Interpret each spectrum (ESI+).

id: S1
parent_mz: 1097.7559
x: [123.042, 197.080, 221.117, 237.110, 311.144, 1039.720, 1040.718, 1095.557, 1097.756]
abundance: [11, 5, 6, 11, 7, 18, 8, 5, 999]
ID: Ion formula probably C57H102N8NaO11+. Class: Peptidomimetics. Another ion of the same compound would help confirm this. Elutes at 8.9 min.

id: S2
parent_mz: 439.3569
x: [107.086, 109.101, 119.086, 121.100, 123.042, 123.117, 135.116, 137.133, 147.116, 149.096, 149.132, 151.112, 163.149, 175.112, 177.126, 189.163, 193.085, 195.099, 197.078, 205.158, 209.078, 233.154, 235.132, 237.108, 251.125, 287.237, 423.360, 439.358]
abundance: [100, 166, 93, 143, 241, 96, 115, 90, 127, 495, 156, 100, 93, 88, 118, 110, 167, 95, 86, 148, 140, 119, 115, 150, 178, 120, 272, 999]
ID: Likely formula C30H46O2 ([M+H]+, ion C30H47O2+). Elutes at 9.0 min.

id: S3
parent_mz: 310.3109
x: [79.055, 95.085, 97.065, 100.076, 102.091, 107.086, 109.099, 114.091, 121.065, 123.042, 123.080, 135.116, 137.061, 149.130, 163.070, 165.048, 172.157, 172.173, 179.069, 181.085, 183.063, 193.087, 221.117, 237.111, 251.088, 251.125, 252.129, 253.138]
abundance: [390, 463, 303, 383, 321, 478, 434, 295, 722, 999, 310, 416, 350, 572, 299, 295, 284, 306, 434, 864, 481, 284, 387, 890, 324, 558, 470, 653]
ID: Ion formula probably C20H40NO+. This scan alone may not settle the call. Much of the strong signal is not assigned to this ion. Elutes at 9.2 min.

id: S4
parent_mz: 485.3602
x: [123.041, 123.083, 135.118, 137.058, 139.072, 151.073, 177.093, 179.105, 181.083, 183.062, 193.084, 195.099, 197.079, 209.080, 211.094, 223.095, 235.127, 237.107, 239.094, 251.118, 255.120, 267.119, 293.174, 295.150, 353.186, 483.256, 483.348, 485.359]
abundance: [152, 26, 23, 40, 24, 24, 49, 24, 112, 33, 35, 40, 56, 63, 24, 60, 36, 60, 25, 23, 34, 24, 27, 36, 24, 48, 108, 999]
ann: [null, null, "C10H15+", null, "C6H12NaO2+", "C7H12NaO2+", null, "C9H16NaO2+", null, null, null, null, null, null, "C9H16NaO4+", null, null, null, null, null, null, null, null, null, null, null, null, "C29H50NaO4+ precursor"]
ID: Ion formula probably C29H50NaO4+. Another ion of the same compound would help confirm this. Elutes at 9.2 min.

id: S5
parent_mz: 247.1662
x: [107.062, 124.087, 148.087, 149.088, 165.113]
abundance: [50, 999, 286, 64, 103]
ann: [null, "C6H10N3+", "C8H10N3+ loss of C4H9N3", null, "C8H13N4+ loss of C4H6N2"]
ID: Ion formula probably C12H19N6+. Elutes at 9.3 min.

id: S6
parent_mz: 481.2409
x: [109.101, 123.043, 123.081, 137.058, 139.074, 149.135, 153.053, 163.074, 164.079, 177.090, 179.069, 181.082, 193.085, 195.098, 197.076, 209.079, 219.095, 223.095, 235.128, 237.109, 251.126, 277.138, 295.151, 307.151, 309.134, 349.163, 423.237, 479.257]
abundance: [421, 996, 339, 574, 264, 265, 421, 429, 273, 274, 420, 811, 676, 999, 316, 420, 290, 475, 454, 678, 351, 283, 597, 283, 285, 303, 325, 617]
ann: ["C8H13+", null, "C8H11O+", null, "C6H12NaO2+", null, "C6H10NaO3+", "C8H12NaO2+", null, null, null, null, null, null, null, null, null, null, null, null, "C12H20NaO4+", null, null, "C15H24NaO5+", null, "C17H26NaO6+", null, null]
ID: Likely formula C23H38O9 ([M+Na]+, ion C23H38NaO9+). This scan alone may not settle the call. Elutes at 9.3 min.

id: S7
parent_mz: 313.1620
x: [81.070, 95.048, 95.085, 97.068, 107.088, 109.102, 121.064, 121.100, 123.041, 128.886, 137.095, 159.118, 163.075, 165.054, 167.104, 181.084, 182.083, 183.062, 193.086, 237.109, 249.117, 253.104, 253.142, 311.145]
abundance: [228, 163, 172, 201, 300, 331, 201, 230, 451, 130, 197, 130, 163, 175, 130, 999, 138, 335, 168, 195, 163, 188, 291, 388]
ann: ["C6H9+", "C4H8NaO+", "C7H11+", null, null, "C8H13+", null, null, null, null, "C7H14NaO+", "C12H15+", null, null, "C8H16NaO2+", null, null, null, null, null, null, "C11H18NaO5+ loss of C3H8O", "C12H22NaO4+ loss of C2H4O2", null]
ID: Likely formula C14H26O6 ([M+Na]+, ion C14H26NaO6+). This scan alone may not settle the call. Elutes at 9.3 min.

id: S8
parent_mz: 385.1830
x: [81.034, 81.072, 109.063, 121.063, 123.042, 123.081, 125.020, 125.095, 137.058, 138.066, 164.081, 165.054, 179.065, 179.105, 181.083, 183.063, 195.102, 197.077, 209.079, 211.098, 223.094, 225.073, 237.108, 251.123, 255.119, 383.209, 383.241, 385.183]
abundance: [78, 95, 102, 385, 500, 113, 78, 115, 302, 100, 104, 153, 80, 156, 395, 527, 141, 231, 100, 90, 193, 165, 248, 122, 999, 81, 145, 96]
ann: ["C5H5O+", null, "C5H10NaO+", null, null, "C8H11O+", null, "C6H14NaO+", null, null, null, null, null, "C9H16NaO2+", null, null, null, null, null, "C11H15O4+", null, "C9H14NaO5+", null, null, null, null, null, "C17H30NaO8+ precursor"]
ID: Ion formula probably C17H30NaO8+. Elutes at 9.5 min.

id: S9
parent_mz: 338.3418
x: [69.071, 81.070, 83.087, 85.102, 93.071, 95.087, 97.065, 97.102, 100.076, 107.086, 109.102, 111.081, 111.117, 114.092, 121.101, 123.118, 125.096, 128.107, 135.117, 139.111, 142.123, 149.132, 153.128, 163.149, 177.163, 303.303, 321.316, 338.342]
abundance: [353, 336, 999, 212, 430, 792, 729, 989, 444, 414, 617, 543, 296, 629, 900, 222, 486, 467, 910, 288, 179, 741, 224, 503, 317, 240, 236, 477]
ann: ["C5H9+", "C6H9+", "C6H11+", "C6H13+", "C7H9+", "C7H11+", "C6H9O+", "C7H13+", "C5H10NO+", "C8H11+", "C8H13+", "C7H11O+", "C8H15+", "C6H12NO+", "C9H13+", "C9H15+", "C8H13O+", "C7H14NO+", "C10H15+", "C9H15O+", "C8H16NO+", "C11H17+", "C10H17O+", "C12H19+", "C13H21+", "C22H39+ loss of H2O + NH3", "C22H41O+ loss of NH3", "C22H44NO+ precursor"]
ID: Likely formula C22H43NO ([M+H]+, ion C22H44NO+). Class: Fatty Acyls. Elutes at 9.6 min.

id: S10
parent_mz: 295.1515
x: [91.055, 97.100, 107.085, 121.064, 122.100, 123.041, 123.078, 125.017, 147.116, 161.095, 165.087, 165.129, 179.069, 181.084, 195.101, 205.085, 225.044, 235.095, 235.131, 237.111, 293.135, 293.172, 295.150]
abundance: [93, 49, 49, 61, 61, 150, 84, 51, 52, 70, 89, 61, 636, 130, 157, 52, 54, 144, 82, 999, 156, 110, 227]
ann: ["C7H7+", null, null, null, null, null, "C6H12NaO+", null, null, "C9H14NaO+", null, "C11H17O+", null, null, null, "C10H14NaO3+ loss of C4H10O2", null, "C11H16NaO4+ loss of C3H8O", null, null, null, null, null]
ID: Ion formula probably C14H24NaO5+. Elutes at 9.7 min.
Ranked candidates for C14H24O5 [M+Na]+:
1,2-bis[(4S)-2,2-dimethyl-1,3-dioxolan-4-yl]but-3-en-2-ol, C=CC(O)(CC1COC(C)(C)O1)C1COC(C)(C)O1 (16%)
something else (84%)

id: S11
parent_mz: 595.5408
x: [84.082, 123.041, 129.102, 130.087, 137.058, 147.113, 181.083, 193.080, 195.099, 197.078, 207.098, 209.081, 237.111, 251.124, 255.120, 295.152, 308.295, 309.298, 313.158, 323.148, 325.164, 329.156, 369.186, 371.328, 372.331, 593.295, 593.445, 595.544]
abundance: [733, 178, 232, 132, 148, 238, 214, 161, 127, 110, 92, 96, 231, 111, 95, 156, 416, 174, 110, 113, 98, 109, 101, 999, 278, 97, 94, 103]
ann: ["C5H10N+", null, "C6H13N2O+", "C6H12NO2+", null, "C6H15N2O2+", null, null, null, null, null, null, null, null, null, null, "C20H38NO+", null, null, null, null, null, null, "C21H43N2O3+", null, null, null, "C36H71N2O4+ precursor"]
ID: Tentatively 6-(dodecanoylamino)-2-(octadecanoylamino)hexanoic acid, CCCCCCCCCCCCCCCCCC(=O)NC(CCCCNC(=O)CCCCCCCCCCC)C(=O)O or a related isomer (C36H70N2O4, [M+H]+). Elutes at 9.8 min.
Ranked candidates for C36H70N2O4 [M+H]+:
6-(hexadecanoylamino)-2-(tetradecanoylamino)hexanoic acid, CCCCCCCCCCCCCCCC(=O)NCCCCC(NC(=O)CCCCCCCCCCCCC)C(=O)O (22%)
6-(dodecanoylamino)-2-(octadecanoylamino)hexanoic acid, CCCCCCCCCCCCCCCCCC(=O)NC(CCCCNC(=O)CCCCCCCCCCC)C(=O)O (20%)
2-(hexadecanoylamino)-6-(tetradecanoylamino)hexanoic acid, CCCCCCCCCCCCCCCC(=O)NC(CCCCNC(=O)CCCCCCCCCCCCC)C(=O)O (19%)
CCCCCCCCCCCC(=O)NCCCCC(NC(=O)C(CCCCCCC)CCCCCCCCC)C(=O)O (4%)
something else (35%)

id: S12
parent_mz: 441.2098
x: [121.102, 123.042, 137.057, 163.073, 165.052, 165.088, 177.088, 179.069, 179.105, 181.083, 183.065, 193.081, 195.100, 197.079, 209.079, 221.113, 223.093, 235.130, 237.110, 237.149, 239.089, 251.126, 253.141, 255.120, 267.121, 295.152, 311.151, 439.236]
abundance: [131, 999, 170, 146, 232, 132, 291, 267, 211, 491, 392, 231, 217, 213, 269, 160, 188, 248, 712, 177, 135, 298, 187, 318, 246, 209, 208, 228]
ann: ["C9H13+", null, null, "C8H12NaO2+", null, null, null, null, "C9H16NaO2+", null, null, null, null, null, null, null, null, null, null, "C14H21O3+", "C10H16NaO5+", "C12H20NaO4+", "C12H22NaO4+", null, null, null, "C16H23O6+", null]
ID: Likely formula C20H34O9 ([M+Na]+, ion C20H34NaO9+). Elutes at 9.8 min.

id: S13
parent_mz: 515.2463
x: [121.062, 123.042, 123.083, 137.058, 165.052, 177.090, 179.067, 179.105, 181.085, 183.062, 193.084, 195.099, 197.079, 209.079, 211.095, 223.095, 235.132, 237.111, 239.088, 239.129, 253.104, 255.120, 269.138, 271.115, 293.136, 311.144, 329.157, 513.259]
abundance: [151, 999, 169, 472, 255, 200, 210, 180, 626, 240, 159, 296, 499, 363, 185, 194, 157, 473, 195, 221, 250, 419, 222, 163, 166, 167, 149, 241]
ann: [null, null, null, null, null, null, null, "C9H16NaO2+", null, null, null, null, null, null, "C9H16NaO4+", null, null, null, null, "C13H19O4+", null, null, null, "C11H20NaO6+", "C14H22NaO5+", null, "C14H26NaO7+", null]
ID: Ion formula probably C23H40NaO11+. This scan alone may not settle the call. Elutes at 9.8 min.

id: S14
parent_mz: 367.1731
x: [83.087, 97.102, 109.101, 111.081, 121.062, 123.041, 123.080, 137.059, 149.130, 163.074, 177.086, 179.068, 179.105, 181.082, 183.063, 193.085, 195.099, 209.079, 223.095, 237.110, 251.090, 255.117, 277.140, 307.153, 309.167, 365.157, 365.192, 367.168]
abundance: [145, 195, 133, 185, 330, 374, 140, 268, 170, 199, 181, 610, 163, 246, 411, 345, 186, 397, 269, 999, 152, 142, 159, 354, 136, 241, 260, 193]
ann: ["C6H11+", "C7H13+", "C8H13+", "C7H11O+", null, null, "C8H11O+", null, null, "C8H12NaO2+", null, null, "C9H16NaO2+", null, null, null, null, null, null, null, "C11H16NaO5+", null, null, "C15H24NaO5+ loss of C2H4O2", "C15H26NaO5+ loss of C2H2O2", null, null, null]
ID: Likely formula C17H28O7 ([M+Na]+, ion C17H28NaO7+). This scan alone may not settle the call. Elutes at 9.9 min.

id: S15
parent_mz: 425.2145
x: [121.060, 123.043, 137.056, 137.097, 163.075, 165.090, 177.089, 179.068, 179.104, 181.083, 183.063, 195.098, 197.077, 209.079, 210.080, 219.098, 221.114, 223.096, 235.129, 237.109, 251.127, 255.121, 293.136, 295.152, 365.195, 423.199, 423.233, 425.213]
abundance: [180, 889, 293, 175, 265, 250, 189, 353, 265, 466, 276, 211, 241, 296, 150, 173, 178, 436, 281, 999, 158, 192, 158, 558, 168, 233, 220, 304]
ann: [null, null, null, "C9H13O+", null, "C8H14NaO2+", null, null, "C9H16NaO2+", null, null, null, null, null, null, "C11H16NaO3+", "C11H18NaO3+", null, null, null, null, null, "C14H22NaO5+", null, "C18H30NaO6+ loss of C2H4O2", null, null, "C20H34NaO8+ precursor"]
ID: Likely formula C20H34O8 ([M+Na]+, ion C20H34NaO8+). Elutes at 9.9 min.

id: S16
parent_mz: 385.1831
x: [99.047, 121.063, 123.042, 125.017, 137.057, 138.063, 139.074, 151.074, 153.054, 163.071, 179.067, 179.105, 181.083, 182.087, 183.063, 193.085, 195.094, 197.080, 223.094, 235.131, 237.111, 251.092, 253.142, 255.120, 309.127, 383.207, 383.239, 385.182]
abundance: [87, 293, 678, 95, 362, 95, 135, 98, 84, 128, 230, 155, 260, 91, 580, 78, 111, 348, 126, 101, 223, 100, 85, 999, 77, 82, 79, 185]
ann: [null, null, null, null, null, null, "C6H12NaO2+", "C7H12NaO2+", "C8H9O3+", null, null, "C9H16NaO2+", null, null, null, null, null, null, null, null, null, "C11H16NaO5+", "C12H22NaO4+", null, null, null, null, "C17H30NaO8+ precursor"]
ID: Ion formula probably C17H30NaO8+. Elutes at 10.0 min.

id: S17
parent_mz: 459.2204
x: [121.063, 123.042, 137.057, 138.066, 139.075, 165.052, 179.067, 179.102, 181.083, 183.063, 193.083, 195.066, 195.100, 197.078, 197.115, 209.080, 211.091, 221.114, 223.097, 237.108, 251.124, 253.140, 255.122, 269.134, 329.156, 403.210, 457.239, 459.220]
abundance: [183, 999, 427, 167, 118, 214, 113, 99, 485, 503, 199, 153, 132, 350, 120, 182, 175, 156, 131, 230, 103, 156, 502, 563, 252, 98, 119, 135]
ann: [null, null, null, null, null, null, null, null, null, null, null, "C10H11O4+", null, null, "C9H18NaO3+", null, null, "C11H18NaO3+", null, null, null, "C12H22NaO4+", null, null, "C14H26NaO7+", null, null, "C20H36NaO10+ precursor"]
ID: Ion formula probably C20H36NaO10+. Another ion of the same compound would help confirm this. Elutes at 10.1 min.

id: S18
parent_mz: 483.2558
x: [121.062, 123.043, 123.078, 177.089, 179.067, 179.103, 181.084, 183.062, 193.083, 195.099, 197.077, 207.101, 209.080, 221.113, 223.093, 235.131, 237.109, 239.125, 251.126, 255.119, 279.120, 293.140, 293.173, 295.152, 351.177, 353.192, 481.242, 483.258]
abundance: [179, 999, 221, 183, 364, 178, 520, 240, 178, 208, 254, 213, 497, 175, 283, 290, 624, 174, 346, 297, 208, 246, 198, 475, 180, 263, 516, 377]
ann: [null, null, "C6H12NaO+", null, null, null, null, null, null, null, null, null, null, null, null, null, null, "C11H20NaO4+", "C12H20NaO4+", null, "C13H20NaO5+", null, null, null, "C17H28NaO6+", "C17H30NaO6+", null, "C23H40NaO9+ precursor"]
ID: Ion formula probably C23H40NaO9+. This scan alone may not settle the call. Elutes at 10.1 min.

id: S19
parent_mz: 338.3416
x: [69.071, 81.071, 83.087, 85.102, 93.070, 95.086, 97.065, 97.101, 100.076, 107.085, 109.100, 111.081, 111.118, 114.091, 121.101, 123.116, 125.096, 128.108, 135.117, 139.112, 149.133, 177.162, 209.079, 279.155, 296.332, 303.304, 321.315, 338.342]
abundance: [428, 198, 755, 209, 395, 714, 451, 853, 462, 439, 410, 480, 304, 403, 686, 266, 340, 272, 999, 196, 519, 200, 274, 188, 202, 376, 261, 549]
ann: ["C5H9+", "C6H9+", "C6H11+", "C6H13+", "C7H9+", "C7H11+", "C6H9O+", "C7H13+", "C5H10NO+", "C8H11+", null, "C7H11O+", "C8H15+", "C6H12NO+", "C9H13+", "C9H15+", "C8H13O+", "C7H14NO+", "C10H15+", "C9H15O+", "C11H17+", null, null, null, "C20H42N+ loss of C2H2O", "C22H39+ loss of H2O + NH3", "C22H41O+ loss of NH3", "C22H44NO+ precursor"]
ID: Likely formula C22H43NO ([M+H]+, ion C22H44NO+). Class: Fatty Acyls. Elutes at 10.2 min.

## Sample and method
Organism: Ceratotherium simum simum
MS platform: maXis
Preparation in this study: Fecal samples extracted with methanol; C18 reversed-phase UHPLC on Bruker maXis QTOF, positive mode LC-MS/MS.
Extract: methanol
Material: feces
Method: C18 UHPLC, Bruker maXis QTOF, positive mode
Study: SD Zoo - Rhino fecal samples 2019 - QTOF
Tags: rhino, transition, fecal metabolome
MassIVE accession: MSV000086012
